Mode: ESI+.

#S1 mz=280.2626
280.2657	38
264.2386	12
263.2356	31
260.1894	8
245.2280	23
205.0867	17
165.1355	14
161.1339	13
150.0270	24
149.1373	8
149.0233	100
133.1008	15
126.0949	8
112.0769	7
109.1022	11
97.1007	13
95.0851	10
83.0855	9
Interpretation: Composition C18H34NO+; not identified further. This scan alone may not settle the call. Much of the strong signal is not assigned to this ion. Retention 7.1 min.

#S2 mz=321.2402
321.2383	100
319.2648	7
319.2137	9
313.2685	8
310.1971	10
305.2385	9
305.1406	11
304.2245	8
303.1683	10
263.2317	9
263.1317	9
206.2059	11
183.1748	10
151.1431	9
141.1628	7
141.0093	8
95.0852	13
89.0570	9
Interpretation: Composition C18H34NaO3+; not identified further. Another ion of the same compound would help confirm this. Retention 7.1 min.

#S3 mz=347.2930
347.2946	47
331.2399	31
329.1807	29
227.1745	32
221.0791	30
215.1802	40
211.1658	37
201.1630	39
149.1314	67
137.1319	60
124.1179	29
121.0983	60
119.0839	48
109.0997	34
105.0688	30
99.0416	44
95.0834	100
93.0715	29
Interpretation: Fragments with one fitting formula: 137.1319 C10H17+. Retention 7.1 min.

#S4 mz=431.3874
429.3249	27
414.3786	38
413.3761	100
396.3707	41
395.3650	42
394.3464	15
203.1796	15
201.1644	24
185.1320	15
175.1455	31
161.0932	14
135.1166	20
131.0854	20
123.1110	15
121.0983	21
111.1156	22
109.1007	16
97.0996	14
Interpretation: Fragment formulas: 413.3761 C29H49O+, 395.3650 C29H47+, 201.1644 C15H21+, 131.0854 C10H11+. Tentative composition C29H51O2+. Retention 7.1 min.

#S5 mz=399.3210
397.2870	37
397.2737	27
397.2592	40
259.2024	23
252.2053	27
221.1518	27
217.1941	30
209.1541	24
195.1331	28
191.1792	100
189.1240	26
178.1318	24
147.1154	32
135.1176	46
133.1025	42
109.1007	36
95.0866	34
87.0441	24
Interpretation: Fragments with one fitting formula: 135.1176 C10H15+, 109.1007 C8H13+, 95.0866 C7H11+, 87.0441 C4H7O2+. Retention 7.1 min.

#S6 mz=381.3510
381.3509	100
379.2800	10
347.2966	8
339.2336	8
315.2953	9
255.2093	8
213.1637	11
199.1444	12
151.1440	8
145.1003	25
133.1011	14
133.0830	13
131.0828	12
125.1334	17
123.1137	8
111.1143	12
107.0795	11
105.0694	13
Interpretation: Tentative composition C28H45+. This scan alone may not settle the call. Retention 7.2 min.

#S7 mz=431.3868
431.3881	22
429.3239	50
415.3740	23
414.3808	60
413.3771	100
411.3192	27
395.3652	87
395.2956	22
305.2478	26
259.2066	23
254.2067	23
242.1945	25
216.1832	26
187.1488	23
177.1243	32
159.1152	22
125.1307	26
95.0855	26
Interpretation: Tentative composition C29H51O2+. Much of the strong signal is not assigned to this ion. Retention 7.1 min.

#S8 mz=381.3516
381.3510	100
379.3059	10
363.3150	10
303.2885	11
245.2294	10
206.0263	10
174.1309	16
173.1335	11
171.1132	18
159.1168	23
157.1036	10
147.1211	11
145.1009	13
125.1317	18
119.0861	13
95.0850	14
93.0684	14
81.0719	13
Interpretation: Assigned ions: 159.1168 C12H15+, 125.1317 C9H17+, 119.0861 C9H11+, 95.0850 C7H11+. Tentative composition C28H45+. Retention 7.1 min.

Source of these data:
Listed for the study as a whole: Homo sapiens, environmental samples
MS platform: maXis
Preparation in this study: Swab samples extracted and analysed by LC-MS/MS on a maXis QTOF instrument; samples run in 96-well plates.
Material: house wall surface
Data set: Amazon skin and environmental samples
